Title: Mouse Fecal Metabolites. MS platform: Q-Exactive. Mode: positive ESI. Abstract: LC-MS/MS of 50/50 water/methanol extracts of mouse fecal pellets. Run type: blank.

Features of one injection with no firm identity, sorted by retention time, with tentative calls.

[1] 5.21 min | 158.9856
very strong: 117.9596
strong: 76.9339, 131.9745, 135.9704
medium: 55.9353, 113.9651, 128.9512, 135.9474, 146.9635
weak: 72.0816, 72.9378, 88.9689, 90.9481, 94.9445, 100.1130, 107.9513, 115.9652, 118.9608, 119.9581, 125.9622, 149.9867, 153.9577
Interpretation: Likely inorganic or metal-containing ion.

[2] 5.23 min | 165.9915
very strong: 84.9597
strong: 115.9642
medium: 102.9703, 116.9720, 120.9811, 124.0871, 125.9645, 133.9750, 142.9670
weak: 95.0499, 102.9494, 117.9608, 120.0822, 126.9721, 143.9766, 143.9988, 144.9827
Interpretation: Likely inorganic or metal-containing ion.

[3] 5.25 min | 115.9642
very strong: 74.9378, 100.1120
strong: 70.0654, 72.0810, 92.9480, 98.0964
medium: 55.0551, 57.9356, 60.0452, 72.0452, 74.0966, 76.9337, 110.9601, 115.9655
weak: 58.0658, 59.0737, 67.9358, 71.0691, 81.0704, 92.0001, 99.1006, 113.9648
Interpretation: No confident match or formula.

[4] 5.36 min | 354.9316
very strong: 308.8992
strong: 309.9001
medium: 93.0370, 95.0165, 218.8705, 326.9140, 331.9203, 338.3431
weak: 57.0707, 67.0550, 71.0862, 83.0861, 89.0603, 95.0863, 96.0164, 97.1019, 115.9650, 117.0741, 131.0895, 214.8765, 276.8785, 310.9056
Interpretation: Likely inorganic or metal-containing ion.

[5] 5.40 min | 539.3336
very strong: 145.0861 [C7H13O3+]
medium: 71.0494 [C4H7O+], 155.0104 [C3H8O5P+], 281.0776 [C10H18O7P+]
weak: 57.0343 [C3H5O+], 57.0707, 87.0448, 89.0605 [C4H9O2+], 97.1023, 146.0895, 211.0398
Interpretation: Best ion formula, uncertain: C26H52O9P+.

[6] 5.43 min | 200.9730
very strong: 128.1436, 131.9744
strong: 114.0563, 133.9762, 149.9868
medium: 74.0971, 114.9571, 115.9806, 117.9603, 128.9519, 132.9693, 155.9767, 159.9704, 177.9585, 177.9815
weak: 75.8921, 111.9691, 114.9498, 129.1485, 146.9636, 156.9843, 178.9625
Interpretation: Likely inorganic or metal-containing ion.

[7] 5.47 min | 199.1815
very strong: 74.0967 [C4H12N+ loss of C7H11NO]
strong: 100.0756 [C5H10NO+ loss of C6H13N], 131.9746
medium: 83.0864 [C6H11+ loss of C5H12N2O], 117.9599, 128.1435 [C8H18N+ loss of C3H5NO], 135.9722, 149.9867, 159.9712, 177.9585, 177.9804, 199.1838
weak: 55.0551, 69.0705 [C5H9+ loss of C6H14N2O], 75.1004, 114.0558, 114.9727, 115.9809, 128.9520, 146.9634, 155.9770, 156.1759 [C10H22N+ loss of HNCO]
Interpretation: C11H23N2O+; most likely C11H22N2O as [M+H]+. No structure assigned.
Ranked candidates for C11H22N2O [M+H]+: 3-cyclohexyl-1,1-diethylurea, CCN(CC)C(=O)NC1CCCCC1: 0.15; 3-(cyclopentylmethyl)-1,1-diethylurea, CCN(CC)C(=O)NCC1CCCC1: 0.03; something else: 0.82

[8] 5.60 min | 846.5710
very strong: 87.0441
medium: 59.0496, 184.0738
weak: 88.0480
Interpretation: Fragments with one fitting formula: 87.0441 C4H7O2+, 59.0496 C3H7O+.

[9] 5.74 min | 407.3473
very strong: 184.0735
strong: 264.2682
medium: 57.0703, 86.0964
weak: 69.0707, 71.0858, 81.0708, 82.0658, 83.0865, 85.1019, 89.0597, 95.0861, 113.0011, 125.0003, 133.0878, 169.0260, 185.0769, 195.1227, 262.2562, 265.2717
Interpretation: Fragments with one fitting formula: 89.0597 C4H9O2+, 86.0964 C5H12N+, 71.0858 C5H11+, 57.0703 C4H9+.

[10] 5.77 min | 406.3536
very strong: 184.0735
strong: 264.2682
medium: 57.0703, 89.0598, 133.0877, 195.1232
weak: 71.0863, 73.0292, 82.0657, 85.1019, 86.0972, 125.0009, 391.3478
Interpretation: Fragments with one fitting formula: 89.0598 C4H9O2+, 86.0972 C5H12N+, 85.1019 C6H13+, 71.0863 C5H11+, 57.0703 C4H9+. Possible markers: 89.0598 (polyethylene glycol unit).

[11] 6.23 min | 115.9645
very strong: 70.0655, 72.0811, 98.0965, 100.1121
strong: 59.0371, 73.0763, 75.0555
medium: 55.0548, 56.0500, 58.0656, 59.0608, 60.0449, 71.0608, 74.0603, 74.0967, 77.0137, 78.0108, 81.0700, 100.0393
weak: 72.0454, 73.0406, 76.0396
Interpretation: No confident match or formula.

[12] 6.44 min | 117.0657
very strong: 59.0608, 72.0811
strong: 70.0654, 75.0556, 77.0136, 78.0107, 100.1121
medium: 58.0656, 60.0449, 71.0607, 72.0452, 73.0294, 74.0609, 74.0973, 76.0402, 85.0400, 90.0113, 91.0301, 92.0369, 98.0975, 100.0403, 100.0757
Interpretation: C4H9N2O2+; most likely C4H8N2O2 as [M+H]+. No structure assigned.

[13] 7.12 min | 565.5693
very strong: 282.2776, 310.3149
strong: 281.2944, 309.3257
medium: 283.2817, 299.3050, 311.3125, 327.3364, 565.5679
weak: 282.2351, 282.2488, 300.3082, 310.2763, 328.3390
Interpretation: Best ion formula, uncertain: C36H73N2O2+. The call may need more than this one scan.

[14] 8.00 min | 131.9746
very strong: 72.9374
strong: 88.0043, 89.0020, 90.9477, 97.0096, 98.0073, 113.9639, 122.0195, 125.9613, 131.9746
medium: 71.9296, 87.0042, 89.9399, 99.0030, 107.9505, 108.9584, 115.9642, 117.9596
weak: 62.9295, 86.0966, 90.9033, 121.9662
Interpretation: Likely iron adduct ion: FeC2H6NO2+.

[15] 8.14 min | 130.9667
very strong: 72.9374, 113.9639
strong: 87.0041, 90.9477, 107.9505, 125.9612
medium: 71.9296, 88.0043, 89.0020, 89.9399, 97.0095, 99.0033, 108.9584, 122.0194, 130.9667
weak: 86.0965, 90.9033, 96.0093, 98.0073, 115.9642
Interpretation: Likely iron adduct ion: FeC2H5NO2+.

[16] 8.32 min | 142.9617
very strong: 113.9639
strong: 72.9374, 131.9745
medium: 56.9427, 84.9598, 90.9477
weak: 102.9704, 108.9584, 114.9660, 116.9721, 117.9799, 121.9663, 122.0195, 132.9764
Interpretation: Likely inorganic or metal-containing ion.

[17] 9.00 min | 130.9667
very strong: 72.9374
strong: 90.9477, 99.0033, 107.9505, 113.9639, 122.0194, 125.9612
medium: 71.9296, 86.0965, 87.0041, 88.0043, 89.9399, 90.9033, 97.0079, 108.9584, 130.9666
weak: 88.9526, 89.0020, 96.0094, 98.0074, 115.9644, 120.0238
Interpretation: Likely iron adduct ion: FeC2H5NO2+.
